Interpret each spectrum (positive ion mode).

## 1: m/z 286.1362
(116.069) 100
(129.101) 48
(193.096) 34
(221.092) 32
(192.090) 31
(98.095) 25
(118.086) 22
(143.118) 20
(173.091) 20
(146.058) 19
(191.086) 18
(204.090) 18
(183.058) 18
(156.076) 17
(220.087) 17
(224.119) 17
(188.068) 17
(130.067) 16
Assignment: Low-mass fragments fit 118.086 C5H12NO2+, 116.069 C5H10NO2+, 98.095 C6H12N+. tR 133 s.

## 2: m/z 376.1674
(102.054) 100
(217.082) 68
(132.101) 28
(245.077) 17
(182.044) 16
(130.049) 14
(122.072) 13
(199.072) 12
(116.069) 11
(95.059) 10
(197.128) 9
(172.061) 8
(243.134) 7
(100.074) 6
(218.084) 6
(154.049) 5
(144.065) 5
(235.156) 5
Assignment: Likely formula C15H25N3O8 ([M+H]+, ion C15H26N3O8+). Estimated probability 0.97. tR 128 s.
Chance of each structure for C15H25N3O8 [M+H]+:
- Asp-Glu-Ile, CCC(C)C(NC(=O)C(CCC(=O)O)NC(=O)C(N)CC(=O)O)C(=O)O 0.07
- Asp-Glu-Leu, CC(C)CC(NC(=O)C(CCC(=O)O)NC(=O)C(N)CC(=O)O)C(=O)O 0.06
- something else 0.87
Fragment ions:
- 243.134 = C11H19N2O4+
- 217.082 = C8H13N2O5+
- 199.072 = C8H11N2O4+
- 197.128 = C10H17N2O2+
- 182.044 = C8H8NO4+
- 172.061 = C7H10NO4+
- 154.049 = C7H8NO3+
- 144.065 = C6H10NO3+
- 132.101 = C6H14NO2+
- 130.049 = C5H8NO3+
- 122.072 = C6H8N3+
- 116.069 = C5H10NO2+
- 102.054 = C4H8NO2+
- 100.074 = C5H10NO+
- 95.059 = C5H7N2+

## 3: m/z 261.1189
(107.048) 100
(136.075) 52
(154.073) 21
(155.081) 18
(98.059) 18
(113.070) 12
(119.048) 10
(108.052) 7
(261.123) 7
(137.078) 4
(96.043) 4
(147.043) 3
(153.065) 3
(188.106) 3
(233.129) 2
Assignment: [M+H]+ of C14H16N2O3; probably cyclo(tyrosyl-prolyl), O=C1NC(Cc2ccc(O)cc2)C(=O)N2CCCC12 or a near isomer. Estimated probability 0.87. tR 131 s.
Chance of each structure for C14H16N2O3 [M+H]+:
- cyclo(tyrosyl-prolyl), O=C1NC(Cc2ccc(O)cc2)C(=O)N2CCCC12 0.87
- O=C1NC2CCCN(C2=O)C1Cc1ccc(O)cc1 0.04
- something else 0.09
Fragment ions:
- 261.123 = C14H17N2O3+ precursor
- 155.081 = C7H11N2O2+
- 136.075 = C8H10NO+
- 119.048 = C8H7O+
- 113.070 = C5H9N2O+
- 107.048 = C7H7O+
- 98.059 = C5H8NO+

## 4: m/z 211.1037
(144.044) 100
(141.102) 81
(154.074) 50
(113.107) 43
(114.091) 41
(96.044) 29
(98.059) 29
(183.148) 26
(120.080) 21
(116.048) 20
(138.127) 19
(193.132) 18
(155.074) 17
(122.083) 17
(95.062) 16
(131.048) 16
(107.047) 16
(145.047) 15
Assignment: Ion formula probably C10H15N2O3+. A better scan would help confirm this. Estimated probability 0.56. tR 130 s.
Fragment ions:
- 144.044 = C9H6NO+
- 141.102 = C7H13N2O+
- 131.048 = C9H7O+
- 120.080 = C8H10N+
- 116.048 = C8H6N+
- 114.091 = C6H12NO+
- 113.107 = C6H13N2+
- 107.047 = C7H7O+
- 98.059 = C5H8NO+
- 96.044 = C5H6NO+
- 95.062 = C5H7N2+

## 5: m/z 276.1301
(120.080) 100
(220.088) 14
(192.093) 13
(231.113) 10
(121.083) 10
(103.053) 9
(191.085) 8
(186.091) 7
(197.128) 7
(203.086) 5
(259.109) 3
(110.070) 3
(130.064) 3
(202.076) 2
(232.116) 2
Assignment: Ion formula probably C14H18N3O3+. A better scan would help confirm this. Estimated probability 0.74. tR 129 s.
Chance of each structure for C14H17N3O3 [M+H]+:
- Cyclo(S-Phe-S-Gln), NC(=O)CCC1NC(=O)C(Cc2ccccc2)NC1=O 0.46
- something else 0.54
Fragment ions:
- 231.113 = C13H15N2O2+
- 186.091 = C12H12NO+
- 120.080 = C8H10N+
- 103.053 = C8H7+

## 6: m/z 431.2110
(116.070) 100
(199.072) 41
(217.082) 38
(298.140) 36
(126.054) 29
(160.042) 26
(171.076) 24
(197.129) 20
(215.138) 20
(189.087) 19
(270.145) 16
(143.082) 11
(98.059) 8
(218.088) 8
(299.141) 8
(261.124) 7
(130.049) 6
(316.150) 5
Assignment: Likely formula C18H30N4O8 ([M+H]+, ion C18H31N4O8+). Estimated probability 0.85. tR 130 s.
Fragment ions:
- 316.150 = C13H22N3O6+
- 298.140 = C13H20N3O5+
- 215.138 = C10H19N2O3+
- 199.072 = C8H11N2O4+
- 189.087 = C7H13N2O4+
- 171.076 = C7H11N2O3+
- 143.082 = C6H11N2O2+
- 130.049 = C5H8NO3+
- 126.054 = C6H8NO2+
- 116.070 = C5H10NO2+
- 98.059 = C5H8NO+

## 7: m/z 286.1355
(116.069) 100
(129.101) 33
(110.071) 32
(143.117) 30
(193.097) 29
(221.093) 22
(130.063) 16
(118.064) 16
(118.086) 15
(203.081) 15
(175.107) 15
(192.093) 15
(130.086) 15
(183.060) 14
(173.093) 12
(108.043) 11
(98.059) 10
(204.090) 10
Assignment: Low-mass fragments fit 118.086 C5H12NO2+, 116.069 C5H10NO2+. tR 131 s.

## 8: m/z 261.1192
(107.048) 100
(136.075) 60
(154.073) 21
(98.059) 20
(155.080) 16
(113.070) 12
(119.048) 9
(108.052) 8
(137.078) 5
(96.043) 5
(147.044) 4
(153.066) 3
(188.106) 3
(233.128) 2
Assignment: [M+H]+ of C14H16N2O3; probably cyclo(tyrosyl-prolyl), O=C1NC(Cc2ccc(O)cc2)C(=O)N2CCCC12 or a near isomer. Estimated probability 0.87. tR 133 s.
Chance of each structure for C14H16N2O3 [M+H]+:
- cyclo(tyrosyl-prolyl), O=C1NC(Cc2ccc(O)cc2)C(=O)N2CCCC12 0.87
- O=C1NC2CCCN(C2=O)C1Cc1ccc(O)cc1 0.04
- something else 0.09
Fragment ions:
- 155.080 = C7H11N2O2+
- 136.075 = C8H10NO+
- 119.048 = C8H7O+
- 113.070 = C5H9N2O+
- 107.048 = C7H7O+
- 98.059 = C5H8NO+
- 96.043 = C5H6NO+

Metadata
Source: Photorhabdus or Xenorhabdus
Mass spectrometer: impact
Preparation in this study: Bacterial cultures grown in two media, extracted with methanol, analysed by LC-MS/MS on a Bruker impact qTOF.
Run details: material: bacterial culture extract; extract: methanol; method: Bruker impact qTOF LC-MS/MS
Project: PhotoXeno Thai screen
